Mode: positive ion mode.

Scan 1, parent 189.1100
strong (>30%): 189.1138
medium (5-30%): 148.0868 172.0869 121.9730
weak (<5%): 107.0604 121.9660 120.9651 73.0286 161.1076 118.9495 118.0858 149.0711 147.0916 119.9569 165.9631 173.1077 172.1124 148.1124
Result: Fragments with one fitting formula: 118.0858 C5H12NO2+, 107.0604 C6H7N2+. Observed at 8.2 min.

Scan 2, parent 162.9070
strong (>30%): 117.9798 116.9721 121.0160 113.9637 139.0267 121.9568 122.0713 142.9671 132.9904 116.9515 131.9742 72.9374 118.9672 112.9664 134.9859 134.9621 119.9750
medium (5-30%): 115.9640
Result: Likely inorganic or metal-containing ion. Observed at 8.2 min.

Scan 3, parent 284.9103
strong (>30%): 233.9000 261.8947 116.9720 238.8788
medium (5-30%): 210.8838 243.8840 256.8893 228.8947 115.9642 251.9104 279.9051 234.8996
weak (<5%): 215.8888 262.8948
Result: Likely inorganic or metal-containing ion. Observed at 8.2 min.

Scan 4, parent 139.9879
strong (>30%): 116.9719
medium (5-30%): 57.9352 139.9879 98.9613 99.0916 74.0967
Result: Reads as nickel adduct ion (NiC4H6N2+). Observed at 8.2 min.

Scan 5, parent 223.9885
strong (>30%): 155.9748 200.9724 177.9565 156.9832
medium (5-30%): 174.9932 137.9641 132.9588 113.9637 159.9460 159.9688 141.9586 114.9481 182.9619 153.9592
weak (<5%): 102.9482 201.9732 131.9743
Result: Likely inorganic or metal-containing ion. Observed at 8.2 min.

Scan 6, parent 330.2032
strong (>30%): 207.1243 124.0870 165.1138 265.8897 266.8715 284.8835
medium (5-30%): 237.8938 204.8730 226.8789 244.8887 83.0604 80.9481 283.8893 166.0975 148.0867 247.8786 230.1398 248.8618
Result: Fragments with one fitting formula: 166.0975 C8H12N3O+, 124.0870 C6H10N3+, 83.0604 C4H7N2+. Observed at 8.2 min.

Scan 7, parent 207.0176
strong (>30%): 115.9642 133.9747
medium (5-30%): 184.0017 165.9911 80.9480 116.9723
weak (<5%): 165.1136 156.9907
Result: Likely inorganic or metal-containing ion. This scan alone may not settle the call. Observed at 8.2 min.

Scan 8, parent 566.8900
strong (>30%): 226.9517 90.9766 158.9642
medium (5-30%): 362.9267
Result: Likely inorganic or metal-containing ion. Observed at 8.2 min.

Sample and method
Source given for the study: environmental samples
Mass spectrometer: Q Exactive
Preparation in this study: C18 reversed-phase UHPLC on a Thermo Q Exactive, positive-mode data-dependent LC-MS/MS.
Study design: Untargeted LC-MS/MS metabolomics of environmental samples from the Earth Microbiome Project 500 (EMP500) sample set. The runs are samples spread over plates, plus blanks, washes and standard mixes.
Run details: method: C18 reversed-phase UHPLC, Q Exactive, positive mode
Title: EMP 500 Metabolomics
